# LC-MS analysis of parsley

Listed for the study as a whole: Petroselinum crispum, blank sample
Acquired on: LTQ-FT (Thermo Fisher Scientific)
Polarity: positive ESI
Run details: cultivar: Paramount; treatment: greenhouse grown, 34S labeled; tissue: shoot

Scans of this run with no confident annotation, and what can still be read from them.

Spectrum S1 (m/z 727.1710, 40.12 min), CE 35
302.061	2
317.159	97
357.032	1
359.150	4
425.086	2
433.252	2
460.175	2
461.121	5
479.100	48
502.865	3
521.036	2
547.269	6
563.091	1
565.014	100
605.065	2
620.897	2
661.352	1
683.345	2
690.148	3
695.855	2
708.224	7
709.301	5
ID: Ion formula probably C31H35O20+. A better scan would help confirm this.

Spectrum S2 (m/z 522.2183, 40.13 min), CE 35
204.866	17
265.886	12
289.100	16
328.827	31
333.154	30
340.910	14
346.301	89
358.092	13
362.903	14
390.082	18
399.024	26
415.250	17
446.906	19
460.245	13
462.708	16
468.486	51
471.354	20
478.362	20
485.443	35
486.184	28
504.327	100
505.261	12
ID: Ion formula probably C22H36NO13+. A better scan would help confirm this. Much of the strong signal is not assigned to this ion.

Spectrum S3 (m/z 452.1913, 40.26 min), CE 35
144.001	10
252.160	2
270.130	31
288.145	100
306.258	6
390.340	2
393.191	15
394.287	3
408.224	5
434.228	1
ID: Formula candidates: C22H30NO9+ (63% of fragment height). Under C22H30NO9+: main product ions: 393.191 C21H29O7+, 288.145 C13H22NO6+. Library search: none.

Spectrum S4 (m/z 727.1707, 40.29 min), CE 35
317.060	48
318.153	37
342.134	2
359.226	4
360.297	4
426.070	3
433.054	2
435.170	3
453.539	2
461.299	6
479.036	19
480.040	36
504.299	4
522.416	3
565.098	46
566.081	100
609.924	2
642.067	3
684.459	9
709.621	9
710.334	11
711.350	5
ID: Ion formula probably C31H35O20+. A better scan would help confirm this. Much of the strong signal is not assigned to this ion.

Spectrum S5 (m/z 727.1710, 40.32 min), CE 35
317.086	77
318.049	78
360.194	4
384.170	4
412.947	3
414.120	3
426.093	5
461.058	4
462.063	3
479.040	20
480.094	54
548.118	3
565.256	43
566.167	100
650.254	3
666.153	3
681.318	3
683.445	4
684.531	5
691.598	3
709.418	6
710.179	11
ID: Ion formula probably C31H35O20+. A better scan would help confirm this.

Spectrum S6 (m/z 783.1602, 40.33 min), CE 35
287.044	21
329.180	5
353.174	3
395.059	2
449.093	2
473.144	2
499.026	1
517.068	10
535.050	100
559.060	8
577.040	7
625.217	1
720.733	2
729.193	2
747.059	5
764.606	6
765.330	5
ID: Ion formula probably C33H35O22+. A better scan would help confirm this. Much of the strong signal is not assigned to this ion.

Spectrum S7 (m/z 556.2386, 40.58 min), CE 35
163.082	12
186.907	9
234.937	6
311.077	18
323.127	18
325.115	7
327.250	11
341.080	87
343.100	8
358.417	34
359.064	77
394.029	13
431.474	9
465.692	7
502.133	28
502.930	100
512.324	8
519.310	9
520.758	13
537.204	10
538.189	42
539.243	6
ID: Ion formula probably C26H38NO12+. A better scan would help confirm this. Much of the strong signal is not assigned to this ion.

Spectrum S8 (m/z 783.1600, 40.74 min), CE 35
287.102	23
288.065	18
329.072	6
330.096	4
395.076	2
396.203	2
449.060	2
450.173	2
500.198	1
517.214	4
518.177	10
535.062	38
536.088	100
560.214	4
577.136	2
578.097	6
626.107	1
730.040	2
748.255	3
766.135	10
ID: Ion formula probably C33H35O22+. A better scan would help confirm this.

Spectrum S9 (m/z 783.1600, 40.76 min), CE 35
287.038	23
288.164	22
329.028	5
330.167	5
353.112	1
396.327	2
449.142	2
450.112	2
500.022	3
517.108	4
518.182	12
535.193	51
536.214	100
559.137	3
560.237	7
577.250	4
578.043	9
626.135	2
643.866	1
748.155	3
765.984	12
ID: Ion formula probably C33H35O22+. A better scan would help confirm this. Much of the strong signal is not assigned to this ion.

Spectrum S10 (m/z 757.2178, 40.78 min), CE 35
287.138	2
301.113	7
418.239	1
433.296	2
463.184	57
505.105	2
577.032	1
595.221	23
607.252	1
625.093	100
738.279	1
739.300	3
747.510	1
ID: Formula candidates: C27H42N4O19P+ (89% of fragment height). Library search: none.

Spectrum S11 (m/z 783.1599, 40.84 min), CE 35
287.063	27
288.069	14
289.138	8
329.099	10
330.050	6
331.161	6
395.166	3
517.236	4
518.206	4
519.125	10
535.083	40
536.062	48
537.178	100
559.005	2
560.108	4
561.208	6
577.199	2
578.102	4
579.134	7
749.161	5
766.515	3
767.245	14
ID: Likely formula C33H34O22 ([M+H]+, ion C33H35O22+). A better scan would help confirm this.
Annotated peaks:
536.062 C19H20O18+•
537.178 C29H29O10+
579.134 C26H27O15+
Ranked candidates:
O=C(O)CC(=O)OCC1OC(Oc2cc(O)c3c(=O)cc(-c4ccc(O)c(OC5OC(COC(=O)CC(=O)O)C(O)C(O)C5O)c4)oc3c2)C(O)C(O)C1O as [M+H]+ (in silico), p=0.06
O=C(O)CC(=O)OCC1OC(Oc2cc3c(OC4OC(COC(=O)CC(=O)O)C(O)C(O)C4O)cc(O)cc3[o+]c2-c2ccc(O)c(O)c2)C(O)C(O)C1O as [M]+, p=0.05
not listed, p=0.89

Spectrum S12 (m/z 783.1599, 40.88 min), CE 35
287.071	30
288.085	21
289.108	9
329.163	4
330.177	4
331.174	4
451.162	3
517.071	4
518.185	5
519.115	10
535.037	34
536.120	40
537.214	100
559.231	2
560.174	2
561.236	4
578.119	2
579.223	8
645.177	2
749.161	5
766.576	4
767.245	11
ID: Likely formula C33H34O22 ([M+H]+, ion C33H35O22+). A better scan would help confirm this.
Annotated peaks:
287.071 C19H11O3+
288.085 C12H16O8+•
289.108 C16H17O5+
519.115 C24H23O13+
535.037 C22H15O16+
Ranked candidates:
O=C(O)CC(=O)OCC1OC(Oc2cc(O)c3c(=O)cc(-c4ccc(O)c(OC5OC(COC(=O)CC(=O)O)C(O)C(O)C5O)c4)oc3c2)C(O)C(O)C1O as [M+H]+ (in silico), p=0.06
O=C(O)CC(=O)OCC1OC(Oc2cc3c(OC4OC(COC(=O)CC(=O)O)C(O)C(O)C4O)cc(O)cc3[o+]c2-c2ccc(O)c(O)c2)C(O)C(O)C1O as [M]+, p=0.05
not listed, p=0.89

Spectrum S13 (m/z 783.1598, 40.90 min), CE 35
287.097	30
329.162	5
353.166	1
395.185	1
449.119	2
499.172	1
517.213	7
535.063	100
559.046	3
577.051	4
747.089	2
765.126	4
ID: Ion formula probably C33H35O22+. A better scan would help confirm this. Much of the strong signal is not assigned to this ion.

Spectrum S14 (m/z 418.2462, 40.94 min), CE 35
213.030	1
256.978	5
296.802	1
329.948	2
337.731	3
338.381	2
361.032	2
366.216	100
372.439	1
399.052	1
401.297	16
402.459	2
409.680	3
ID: Formula candidates: C19H37N3O5P+ (37% of fragment height). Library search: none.

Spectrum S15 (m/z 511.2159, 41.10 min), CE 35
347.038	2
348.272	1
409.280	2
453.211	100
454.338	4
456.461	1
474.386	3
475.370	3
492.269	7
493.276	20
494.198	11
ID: Formula candidates: C25H35O11+ (32% of fragment height). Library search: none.

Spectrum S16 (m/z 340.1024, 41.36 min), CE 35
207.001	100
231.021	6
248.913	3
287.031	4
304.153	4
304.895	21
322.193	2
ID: Formula candidates: C15H18NO8+ (42% of fragment height). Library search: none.

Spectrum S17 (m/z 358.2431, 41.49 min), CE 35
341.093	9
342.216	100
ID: The ion is C15H36NO8+. This ion alone may not settle the call. Much of the strong signal is not assigned to this ion.

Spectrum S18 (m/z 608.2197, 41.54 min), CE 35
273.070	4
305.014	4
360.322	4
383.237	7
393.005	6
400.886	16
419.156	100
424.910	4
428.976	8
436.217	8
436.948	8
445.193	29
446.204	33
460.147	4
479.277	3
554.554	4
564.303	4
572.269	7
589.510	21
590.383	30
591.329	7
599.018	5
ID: Formula candidates: C25H38NO16+ (44% of fragment height). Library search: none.

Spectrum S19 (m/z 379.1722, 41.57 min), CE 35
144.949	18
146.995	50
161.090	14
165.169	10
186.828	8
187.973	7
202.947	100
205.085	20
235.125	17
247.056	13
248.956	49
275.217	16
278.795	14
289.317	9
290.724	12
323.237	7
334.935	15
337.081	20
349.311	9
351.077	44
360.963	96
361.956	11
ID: Ion formula probably C15H32KO8+. This ion alone may not settle the call. Much of the strong signal is not assigned to this ion.

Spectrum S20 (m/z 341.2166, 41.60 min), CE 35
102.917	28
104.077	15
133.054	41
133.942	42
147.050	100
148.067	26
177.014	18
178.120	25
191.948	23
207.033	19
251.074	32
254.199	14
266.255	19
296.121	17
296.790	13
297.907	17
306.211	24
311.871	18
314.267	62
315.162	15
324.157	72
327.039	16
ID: The ion is C15H33O8+. A better scan would help confirm this. Much of the strong signal is not assigned to this ion.

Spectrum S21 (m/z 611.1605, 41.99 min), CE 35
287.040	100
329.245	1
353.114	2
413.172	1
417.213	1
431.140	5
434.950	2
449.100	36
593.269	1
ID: Ion formula probably C27H31O16+.
Annotated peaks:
287.040 C11H11O9+

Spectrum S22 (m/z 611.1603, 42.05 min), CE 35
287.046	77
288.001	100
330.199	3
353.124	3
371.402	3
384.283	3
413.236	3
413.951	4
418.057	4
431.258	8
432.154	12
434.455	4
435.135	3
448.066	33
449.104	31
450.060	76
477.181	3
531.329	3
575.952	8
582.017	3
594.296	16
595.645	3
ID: The ion is C27H31O16+. A better scan would help confirm this. Much of the strong signal is not assigned to this ion.
